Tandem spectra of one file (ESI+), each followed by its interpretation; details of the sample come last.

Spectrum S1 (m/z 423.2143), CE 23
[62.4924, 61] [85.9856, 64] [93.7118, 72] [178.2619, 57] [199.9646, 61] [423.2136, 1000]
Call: Best ion formula, uncertain: C24H32NaO5+. Another ion of the same compound would help confirm this. Observed at 1430 s.

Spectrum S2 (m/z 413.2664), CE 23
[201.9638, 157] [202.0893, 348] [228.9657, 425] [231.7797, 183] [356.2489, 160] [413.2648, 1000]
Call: Best ion formula, uncertain: C24H38NaO4+. This scan alone may not settle the call. Some main peaks are unassigned, so the spectrum may be mixed. Observed at 1389 s.

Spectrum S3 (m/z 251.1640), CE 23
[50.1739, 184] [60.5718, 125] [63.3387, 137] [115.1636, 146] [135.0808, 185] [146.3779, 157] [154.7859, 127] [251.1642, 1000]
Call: The ion is C15H23O3+. This scan alone may not settle the call. Observed at 1402 s.

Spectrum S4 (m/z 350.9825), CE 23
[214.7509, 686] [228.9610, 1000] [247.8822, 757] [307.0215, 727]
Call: Likely inorganic or metal-containing ion. (p = 0.65). Observed at 1373 s.

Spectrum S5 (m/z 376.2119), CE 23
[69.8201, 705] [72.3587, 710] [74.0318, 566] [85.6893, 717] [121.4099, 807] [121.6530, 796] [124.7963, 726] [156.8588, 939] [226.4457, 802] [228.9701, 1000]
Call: Best ion formula, uncertain: C21H30NO5+. Another ion of the same compound would help confirm this. Some main peaks are unassigned, so the spectrum may be mixed. Observed at 1396 s.

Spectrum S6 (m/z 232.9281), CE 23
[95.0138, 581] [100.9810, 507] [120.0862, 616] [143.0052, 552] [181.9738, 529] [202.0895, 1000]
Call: Likely inorganic or metal-containing ion. This scan alone may not settle the call. (p = 0.78) The spectrum may be mixed. Observed at 1395 s.

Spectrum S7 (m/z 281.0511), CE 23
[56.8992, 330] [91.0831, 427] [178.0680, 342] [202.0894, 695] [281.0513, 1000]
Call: Best ion formula, uncertain: C20H10P+. Possibly formed in the source. Some main peaks are unassigned, so the spectrum may be mixed. Observed at 1368 s.

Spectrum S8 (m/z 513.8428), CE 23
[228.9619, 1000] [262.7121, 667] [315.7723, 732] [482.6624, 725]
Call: Likely inorganic or metal-containing ion. (p = 0.65). Observed at 1392 s.

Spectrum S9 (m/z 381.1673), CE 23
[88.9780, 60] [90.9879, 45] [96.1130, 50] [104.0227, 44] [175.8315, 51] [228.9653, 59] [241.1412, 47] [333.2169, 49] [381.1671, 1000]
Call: Best ion formula, uncertain: C21H26NaO5+. Observed at 1409 s.

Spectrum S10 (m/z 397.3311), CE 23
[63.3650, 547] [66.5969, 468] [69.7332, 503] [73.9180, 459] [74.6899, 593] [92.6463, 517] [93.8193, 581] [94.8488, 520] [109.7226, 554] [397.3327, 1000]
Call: Best ion formula, uncertain: C24H45O4+. This scan alone may not settle the call. Some main peaks are unassigned, so the spectrum may be mixed. The spectrum may be mixed. Observed at 1396 s.

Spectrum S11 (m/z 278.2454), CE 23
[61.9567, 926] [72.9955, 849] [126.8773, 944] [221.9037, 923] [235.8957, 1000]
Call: Best ion formula, uncertain: C16H33NNaO+. Another ion of the same compound would help confirm this. Some main peaks are unassigned, so the spectrum may be mixed. The spectrum may be mixed. Observed at 1370 s.

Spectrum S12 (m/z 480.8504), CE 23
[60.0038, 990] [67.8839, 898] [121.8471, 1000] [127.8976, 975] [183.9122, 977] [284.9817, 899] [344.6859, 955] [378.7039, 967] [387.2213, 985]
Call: Likely inorganic or metal-containing ion. (p = 0.65). Observed at 1429 s.

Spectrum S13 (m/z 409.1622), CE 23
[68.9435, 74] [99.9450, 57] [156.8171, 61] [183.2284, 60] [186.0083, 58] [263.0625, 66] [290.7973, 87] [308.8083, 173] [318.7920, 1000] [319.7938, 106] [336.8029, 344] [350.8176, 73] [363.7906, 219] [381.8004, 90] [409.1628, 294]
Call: Best ion formula, uncertain: C22H26NaO6+. Another ion of the same compound would help confirm this. Some main peaks are unassigned, so the spectrum may be mixed. Observed at 1368 s.

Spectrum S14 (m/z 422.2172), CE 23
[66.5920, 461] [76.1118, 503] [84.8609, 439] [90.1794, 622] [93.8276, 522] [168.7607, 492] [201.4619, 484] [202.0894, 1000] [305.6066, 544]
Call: Best ion formula, uncertain: C22H32NO7+. Another ion of the same compound would help confirm this. Some main peaks are unassigned, so the spectrum may be mixed. Observed at 1369 s.

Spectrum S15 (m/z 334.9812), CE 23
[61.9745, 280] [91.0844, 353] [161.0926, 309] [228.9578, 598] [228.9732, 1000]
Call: Likely inorganic or metal-containing ion. (p = 0.65). Observed at 1416 s.

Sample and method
Source: Homo sapiens
Acquired on: Thermo Orbitrap Exploris 240
Sample metadata: treatment: HCMV infection (TB40/E-GFP); time: 48 hours post infection; material: cultured fibroblast cells; strain: HFF-hTERT fibroblasts; sample source: Primary human fibroblast cells (HFF)
Dataset: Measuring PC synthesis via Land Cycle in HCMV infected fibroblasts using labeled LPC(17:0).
